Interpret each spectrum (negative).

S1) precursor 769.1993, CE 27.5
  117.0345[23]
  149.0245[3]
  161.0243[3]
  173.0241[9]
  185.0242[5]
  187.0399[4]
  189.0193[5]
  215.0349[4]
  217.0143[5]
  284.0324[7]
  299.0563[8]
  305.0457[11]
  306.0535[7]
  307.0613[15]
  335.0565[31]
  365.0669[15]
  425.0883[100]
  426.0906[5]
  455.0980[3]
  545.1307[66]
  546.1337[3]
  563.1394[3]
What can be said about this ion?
[M-H]- of C37H38O18; a weak lead is COc1cc(C=CC(=O)OC2C(c3c(O)c(C4OC(CO)C(O)C(O)C4O)c(O)c4c(=O)cc(-c5ccc(O)cc5)oc34)OCC(O)C2O)cc(OC)c1O or something close to it. Class: Flavonoids. Confidence 0.52.
Assigned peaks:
545.1307 = C26H25O13-
425.0883 = C22H17O9-
365.0669 = C20H13O7-
335.0565 = C19H11O6-
307.0613 = C18H11O5-
299.0563 = C16H11O6-
215.0349 = C12H7O4-
187.0399 = C11H7O3-
117.0345 = C8H5O-
Ranked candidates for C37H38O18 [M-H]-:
COc1cc(C=CC(=O)OC2C(c3c(O)c(C4OC(CO)C(O)C(O)C4O)c(O)c4c(=O)cc(-c5ccc(O)cc5)oc34)OCC(O)C2O)cc(OC)c1O, p=6%
COc1cc(C=CC(=O)OC2C(c3c(O)c(C4OCC(O)C(O)C4O)c(O)c4c(=O)cc(-c5ccc(O)cc5)oc34)OC(CO)C(O)C2O)cc(OC)c1O, p=5%
something else, p=89%

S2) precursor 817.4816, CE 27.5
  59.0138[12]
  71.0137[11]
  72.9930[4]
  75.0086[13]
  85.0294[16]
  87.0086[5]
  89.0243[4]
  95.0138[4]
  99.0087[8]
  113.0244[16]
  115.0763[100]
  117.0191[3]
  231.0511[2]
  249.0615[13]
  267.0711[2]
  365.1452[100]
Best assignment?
By mass alone: 115.0763 C6H11O2-, 113.0244 C5H5O3-, 99.0087 C4H3O3-, 87.0086 C3H3O3-, 85.0294 C4H5O2-, 75.0086 C2H3O3-, 71.0137 C3H3O2-, 59.0138 C2H3O2-. Often a marker: 113.0244 (hexuronic acid or hexose fragment); isomers are possible. No confident formula. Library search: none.

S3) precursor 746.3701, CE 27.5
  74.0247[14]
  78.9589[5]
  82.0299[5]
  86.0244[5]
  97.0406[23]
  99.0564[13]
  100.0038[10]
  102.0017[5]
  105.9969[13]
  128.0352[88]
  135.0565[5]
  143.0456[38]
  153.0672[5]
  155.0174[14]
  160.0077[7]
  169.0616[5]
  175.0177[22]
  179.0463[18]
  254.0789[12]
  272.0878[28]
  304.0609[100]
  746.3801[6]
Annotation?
By mass alone: 143.0456 C5H7N2O3-, 128.0352 C5H6NO3-, 100.0038 C3H2NO3-, 99.0564 C4H7N2O-, 97.0406 C4H5N2O-, 82.0299 C4H4NO-, 74.0247 C2H4NO2-. No confident formula. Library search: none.

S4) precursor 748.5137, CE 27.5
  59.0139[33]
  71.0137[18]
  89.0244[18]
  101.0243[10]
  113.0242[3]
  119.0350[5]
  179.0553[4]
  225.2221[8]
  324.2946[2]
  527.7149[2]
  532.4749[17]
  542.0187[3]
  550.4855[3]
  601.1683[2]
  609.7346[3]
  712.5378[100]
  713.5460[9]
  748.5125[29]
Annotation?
Tentatively the lipid HexCer 34:2;O3 (C40H75NO9, [M+Cl]-). Confidence 0.54.
Assigned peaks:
748.5125 = precursor
712.5378 = C40H74NO9- loss of HCl
225.2221 = C15H29O-
179.0553 = C6H11O6-
119.0350 = C4H7O4-
101.0243 = C4H5O3-
89.0244 = C3H5O3-
71.0137 = C3H3O2-
59.0139 = C2H3O2-

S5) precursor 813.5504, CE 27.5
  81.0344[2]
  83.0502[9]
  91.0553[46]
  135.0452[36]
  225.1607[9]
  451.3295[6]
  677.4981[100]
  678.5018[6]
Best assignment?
By mass alone: 91.0553 C7H7-, 83.0502 C5H7O-. No confident formula. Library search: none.

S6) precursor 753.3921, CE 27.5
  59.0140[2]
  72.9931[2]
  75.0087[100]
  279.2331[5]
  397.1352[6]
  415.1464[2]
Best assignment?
Tentative formulas, best first: C35H61O17- 0.89. Assuming C35H61O17-: fragments: 397.1352 C15H25O12-, 279.2331 C18H31O2-, 75.0087 C2H3O3-. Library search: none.

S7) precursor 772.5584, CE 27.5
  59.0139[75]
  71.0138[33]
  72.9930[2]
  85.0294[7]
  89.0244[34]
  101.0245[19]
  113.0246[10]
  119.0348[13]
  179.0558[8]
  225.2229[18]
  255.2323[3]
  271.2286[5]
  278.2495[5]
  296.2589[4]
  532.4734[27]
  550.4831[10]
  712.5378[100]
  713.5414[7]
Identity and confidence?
Tentatively the lipid HexCer 34:2;O3 (C40H75NO9, [M+CH3COO]-). Confidence 0.93.
Assigned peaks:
712.5378 = C40H74NO9- loss of C2H4O2
550.4831 = C34H64NO4-
532.4734 = C34H62NO3-
296.2589 = C18H34NO2-
278.2495 = C18H32NO-
225.2229 = C15H29O-
179.0558 = C6H11O6-
119.0348 = C4H7O4-
113.0246 = C5H5O3-
101.0245 = C4H5O3-
89.0244 = C3H5O3-
85.0294 = C4H5O2-
71.0138 = C3H3O2-
59.0139 = C2H3O2-

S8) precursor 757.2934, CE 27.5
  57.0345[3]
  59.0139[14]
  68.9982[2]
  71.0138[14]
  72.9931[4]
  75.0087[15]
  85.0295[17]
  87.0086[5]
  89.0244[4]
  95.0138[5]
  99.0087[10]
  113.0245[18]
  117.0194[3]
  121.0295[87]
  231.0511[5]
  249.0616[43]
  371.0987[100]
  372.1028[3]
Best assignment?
Tentative composition C35H49O18-. Confidence 0.64.
Assigned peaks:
371.0987 = C16H19O10-
249.0616 = C9H13O8-
231.0511 = C9H11O7-
121.0295 = C7H5O2-
113.0245 = C5H5O3-
99.0087 = C4H3O3-
95.0138 = C5H3O2-
87.0086 = C3H3O3-
85.0295 = C4H5O2-
75.0087 = C2H3O3-
71.0138 = C3H3O2-
59.0139 = C2H3O2-

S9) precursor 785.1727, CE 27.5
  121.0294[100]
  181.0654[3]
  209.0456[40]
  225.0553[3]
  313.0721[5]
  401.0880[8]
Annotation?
[M-H]- of C40H34O17; best candidate, uncertain: O=C(O)c1ccc(C(=O)OCCOC(=O)c2ccc(C(=O)OCCOC(=O)c3ccc(C(=O)OCCOC(=O)c4ccc(C(=O)OCCO)cc4)cc3)cc2)cc1. Confidence 0.67.
Assigned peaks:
401.0880 = C20H17O9-
313.0721 = C17H13O6-
209.0456 = C10H9O5-
121.0294 = C7H5O2-
Ranked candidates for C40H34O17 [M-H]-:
O=C(O)c1ccc(C(=O)OCCOC(=O)c2ccc(C(=O)OCCOC(=O)c3ccc(C(=O)OCCOC(=O)c4ccc(C(=O)OCCO)cc4)cc3)cc2)cc1, p=67%
something else, p=33%

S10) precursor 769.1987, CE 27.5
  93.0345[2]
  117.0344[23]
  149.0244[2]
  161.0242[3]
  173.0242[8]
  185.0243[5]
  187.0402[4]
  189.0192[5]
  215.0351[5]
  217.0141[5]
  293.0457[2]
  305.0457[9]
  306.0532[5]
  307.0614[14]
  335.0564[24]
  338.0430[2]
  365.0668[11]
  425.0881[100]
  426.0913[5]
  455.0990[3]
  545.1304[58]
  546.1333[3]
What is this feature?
[M-H]- of C37H38O18; a weak lead is COc1cc(C=CC(=O)OC2C(c3c(O)c(C4OC(CO)C(O)C(O)C4O)c(O)c4c(=O)cc(-c5ccc(O)cc5)oc34)OCC(O)C2O)cc(OC)c1O or something close to it. Class: Flavonoids. Confidence 0.52.
Assigned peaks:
545.1304 = C26H25O13-
425.0881 = C22H17O9-
365.0668 = C20H13O7-
335.0564 = C19H11O6-
307.0614 = C18H11O5-
215.0351 = C12H7O4-
117.0344 = C8H5O-
Ranked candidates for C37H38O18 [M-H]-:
COc1cc(C=CC(=O)OC2C(c3c(O)c(C4OC(CO)C(O)C(O)C4O)c(O)c4c(=O)cc(-c5ccc(O)cc5)oc34)OCC(O)C2O)cc(OC)c1O, p=6%
COc1cc(C=CC(=O)OC2C(c3c(O)c(C4OCC(O)C(O)C4O)c(O)c4c(=O)cc(-c5ccc(O)cc5)oc34)OC(CO)C(O)C2O)cc(OC)c1O, p=5%
something else, p=89%

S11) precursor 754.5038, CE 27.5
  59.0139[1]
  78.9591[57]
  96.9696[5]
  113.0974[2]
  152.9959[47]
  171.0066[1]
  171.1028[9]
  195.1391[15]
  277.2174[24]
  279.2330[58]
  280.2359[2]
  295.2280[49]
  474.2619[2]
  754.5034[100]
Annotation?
Probably PE 36:4;O, C41H74NO9P, as [M-H]-. Confidence 0.82.
Assigned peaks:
754.5034 = precursor
474.2619 = C23H41NO7P-
295.2280 = C18H31O3-
279.2330 = C18H31O2-
277.2174 = C18H29O2-
195.1391 = C12H19O2-
171.1028 = C9H15O3-
152.9959 = C3H6O5P-
96.9696 = H2O4P-
78.9591 = O3P-

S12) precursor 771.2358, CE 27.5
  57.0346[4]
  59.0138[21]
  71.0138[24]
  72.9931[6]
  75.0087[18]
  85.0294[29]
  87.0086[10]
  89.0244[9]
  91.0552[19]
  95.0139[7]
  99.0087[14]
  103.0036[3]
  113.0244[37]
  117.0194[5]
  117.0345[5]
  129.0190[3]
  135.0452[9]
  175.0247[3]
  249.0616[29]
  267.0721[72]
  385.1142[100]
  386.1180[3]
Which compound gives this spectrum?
Tentative composition C34H43O20-. Confidence 0.90.
Assigned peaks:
385.1142 = C17H21O10-
267.0721 = C9H15O9-
249.0616 = C9H13O8-
135.0452 = C8H7O2-
117.0345 = C8H5O-
117.0194 = C4H5O4-
113.0244 = C5H5O3-
99.0087 = C4H3O3-
95.0139 = C5H3O2-
91.0552 = C7H7-
89.0244 = C3H5O3-
87.0086 = C3H3O3-
85.0294 = C4H5O2-
75.0087 = C2H3O3-
72.9931 = C2HO3-
71.0138 = C3H3O2-
59.0138 = C2H3O2-

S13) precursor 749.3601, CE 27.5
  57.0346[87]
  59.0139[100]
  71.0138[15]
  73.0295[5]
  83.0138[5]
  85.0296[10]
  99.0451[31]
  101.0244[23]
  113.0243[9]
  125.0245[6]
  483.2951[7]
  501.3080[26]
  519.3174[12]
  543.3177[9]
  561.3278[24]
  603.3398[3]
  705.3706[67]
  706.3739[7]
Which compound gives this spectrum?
Tentative composition C35H57O17-. Confidence 0.59.
Assigned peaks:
705.3706 = C34H57O15- loss of CO2
561.3278 = C28H49O11-
543.3177 = C28H47O10-
519.3174 = C26H47O10-
501.3080 = C26H45O9-
483.2951 = C26H43O8-
125.0245 = C6H5O3-
113.0243 = C5H5O3-
101.0244 = C4H5O3-
99.0451 = C5H7O2-
85.0296 = C4H5O2-
83.0138 = C4H3O2-
73.0295 = C3H5O2-
71.0138 = C3H3O2-
59.0139 = C2H3O2-
57.0346 = C3H5O-

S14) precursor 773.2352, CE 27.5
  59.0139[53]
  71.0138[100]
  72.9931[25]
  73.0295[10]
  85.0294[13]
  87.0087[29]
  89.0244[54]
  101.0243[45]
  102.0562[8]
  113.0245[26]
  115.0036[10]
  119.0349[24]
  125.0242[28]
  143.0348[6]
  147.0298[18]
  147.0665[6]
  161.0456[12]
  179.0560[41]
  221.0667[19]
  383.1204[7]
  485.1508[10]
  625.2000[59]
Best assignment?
Ion C30H45O23-, likely [M-H]- of C30H46O23; structure open. Confidence 0.74.
Assigned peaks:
625.2000 = C25H37O18-
485.1508 = C18H29O15-
383.1204 = C14H23O12-
221.0667 = C8H13O7-
179.0560 = C6H11O6-
161.0456 = C6H9O5-
147.0665 = C6H11O4-
147.0298 = C5H7O5-
143.0348 = C6H7O4-
125.0242 = C6H5O3-
119.0349 = C4H7O4-
115.0036 = C4H3O4-
113.0245 = C5H5O3-
101.0243 = C4H5O3-
89.0244 = C3H5O3-
87.0087 = C3H3O3-
85.0294 = C4H5O2-
73.0295 = C3H5O2-
72.9931 = C2HO3-
71.0138 = C3H3O2-
59.0139 = C2H3O2-

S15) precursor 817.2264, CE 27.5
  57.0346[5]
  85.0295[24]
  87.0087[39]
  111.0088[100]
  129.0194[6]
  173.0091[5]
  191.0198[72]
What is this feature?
By mass alone: 129.0194 C5H5O4-, 111.0088 C5H3O3-, 87.0087 C3H3O3-, 85.0295 C4H5O2-. No confident formula. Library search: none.

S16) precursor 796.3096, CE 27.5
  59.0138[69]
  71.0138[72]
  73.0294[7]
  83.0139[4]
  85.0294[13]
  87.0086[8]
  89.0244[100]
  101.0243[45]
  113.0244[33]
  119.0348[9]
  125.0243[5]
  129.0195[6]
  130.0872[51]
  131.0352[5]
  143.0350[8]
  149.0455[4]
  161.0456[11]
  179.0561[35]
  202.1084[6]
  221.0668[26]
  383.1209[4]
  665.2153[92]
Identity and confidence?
Tentative composition C30H54NO23-. Confidence 0.76.
Assigned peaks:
665.2153 = C24H41O21-
221.0668 = C8H13O7-
202.1084 = C9H16NO4-
179.0561 = C6H11O6-
161.0456 = C6H9O5-
143.0350 = C6H7O4-
131.0352 = C5H7O4-
130.0872 = C6H12NO2-
129.0195 = C5H5O4-
125.0243 = C6H5O3-
119.0348 = C4H7O4-
113.0244 = C5H5O3-
101.0243 = C4H5O3-
89.0244 = C3H5O3-
87.0086 = C3H3O3-
85.0294 = C4H5O2-
73.0294 = C3H5O2-
71.0138 = C3H3O2-
59.0138 = C2H3O2-

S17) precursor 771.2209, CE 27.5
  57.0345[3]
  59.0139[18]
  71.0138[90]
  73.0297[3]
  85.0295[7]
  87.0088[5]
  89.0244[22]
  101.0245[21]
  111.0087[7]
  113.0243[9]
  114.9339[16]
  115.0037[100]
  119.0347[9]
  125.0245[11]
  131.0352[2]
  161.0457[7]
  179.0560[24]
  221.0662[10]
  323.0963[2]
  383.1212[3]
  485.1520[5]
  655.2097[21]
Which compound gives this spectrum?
By mass alone: 161.0457 C6H9O5-, 125.0245 C6H5O3-, 119.0347 C4H7O4-, 115.0037 C4H3O4-, 113.0243 C5H5O3-, 111.0087 C5H3O3-, 101.0245 C4H5O3-, 89.0244 C3H5O3-, 85.0295 C4H5O2-, 71.0138 C3H3O2-, 59.0139 C2H3O2-. Often a marker: 89.0244 (lactate); isomers are possible. No confident formula. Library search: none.

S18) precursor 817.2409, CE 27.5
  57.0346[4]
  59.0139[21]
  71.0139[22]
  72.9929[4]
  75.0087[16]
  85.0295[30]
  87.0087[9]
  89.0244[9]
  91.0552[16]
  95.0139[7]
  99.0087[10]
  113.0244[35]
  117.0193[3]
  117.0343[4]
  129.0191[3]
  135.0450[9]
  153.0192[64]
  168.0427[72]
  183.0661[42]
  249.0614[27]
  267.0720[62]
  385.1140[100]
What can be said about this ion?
By mass alone: 113.0244 C5H5O3-, 99.0087 C4H3O3-, 95.0139 C5H3O2-, 91.0552 C7H7-, 89.0244 C3H5O3-, 87.0087 C3H3O3-, 85.0295 C4H5O2-, 75.0087 C2H3O3-, 71.0139 C3H3O2-, 59.0139 C2H3O2-. Often a marker: 113.0244 (hexuronic acid or hexose fragment); isomers are possible. No confident formula. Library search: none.

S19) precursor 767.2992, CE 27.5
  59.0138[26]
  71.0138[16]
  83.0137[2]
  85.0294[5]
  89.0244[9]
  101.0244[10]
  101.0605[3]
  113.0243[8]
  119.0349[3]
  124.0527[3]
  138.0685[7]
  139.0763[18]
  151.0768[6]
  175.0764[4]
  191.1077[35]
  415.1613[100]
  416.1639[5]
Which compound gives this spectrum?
By mass alone: 151.0768 C9H11O2-, 139.0763 C8H11O2-, 113.0243 C5H5O3-, 101.0244 C4H5O3-, 89.0244 C3H5O3-, 85.0294 C4H5O2-, 71.0138 C3H3O2-, 59.0138 C2H3O2-. No confident formula. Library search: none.

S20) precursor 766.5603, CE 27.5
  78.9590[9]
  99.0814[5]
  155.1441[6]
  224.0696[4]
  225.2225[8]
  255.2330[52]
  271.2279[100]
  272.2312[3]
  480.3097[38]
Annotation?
By mass alone: 155.1441 C10H19O-, 99.0814 C6H11O-. No confident formula. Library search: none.

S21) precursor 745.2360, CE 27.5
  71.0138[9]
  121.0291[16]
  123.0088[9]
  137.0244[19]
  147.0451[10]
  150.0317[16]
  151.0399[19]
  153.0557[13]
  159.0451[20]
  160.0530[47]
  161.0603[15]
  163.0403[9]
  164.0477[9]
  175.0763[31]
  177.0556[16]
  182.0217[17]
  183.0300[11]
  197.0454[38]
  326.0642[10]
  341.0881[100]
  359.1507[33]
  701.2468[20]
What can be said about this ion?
Losses from the precursor: CO2 to 701.2468. Tentative formulas, best first: C36H41O17- 0.63. If right, neutral C36H42O17, [M-H]-. Assuming C36H41O17-: main product ions: 359.1507 C20H23O6-, 341.0881 C15H17O9-, 197.0454 C9H9O5-, 183.0300 C8H7O5-, 177.0556 C10H9O3-, 175.0763 C11H11O2-, 163.0403 C9H7O3-, 161.0603 C10H9O2-, 159.0451 C10H7O2-, 153.0557 C8H9O3-, 151.0399 C8H7O3-, 147.0451 C9H7O2-, 137.0244 C7H5O3-, 121.0291 C7H5O2-, 71.0138 C3H3O2-. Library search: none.

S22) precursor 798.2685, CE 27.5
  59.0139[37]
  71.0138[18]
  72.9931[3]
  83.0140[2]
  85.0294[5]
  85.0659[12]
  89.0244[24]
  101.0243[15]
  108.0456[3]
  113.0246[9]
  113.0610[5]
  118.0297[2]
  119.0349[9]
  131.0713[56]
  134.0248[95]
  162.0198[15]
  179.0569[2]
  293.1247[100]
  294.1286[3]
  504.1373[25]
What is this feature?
By mass alone: 131.0713 C6H11O3-, 119.0349 C4H7O4-, 113.0246 C5H5O3-, 101.0243 C4H5O3-, 89.0244 C3H5O3-, 85.0659 C5H9O-, 71.0138 C3H3O2-, 59.0139 C2H3O2-. Often a marker: 89.0244 (lactate); isomers are possible. No confident formula. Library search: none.

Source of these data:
Organism listed for the study: Triticum aestivum
Acquired on: Q Exactive
Data set: Reference metabolome of Triticum aestivum, several tissues, redundant spectra removed
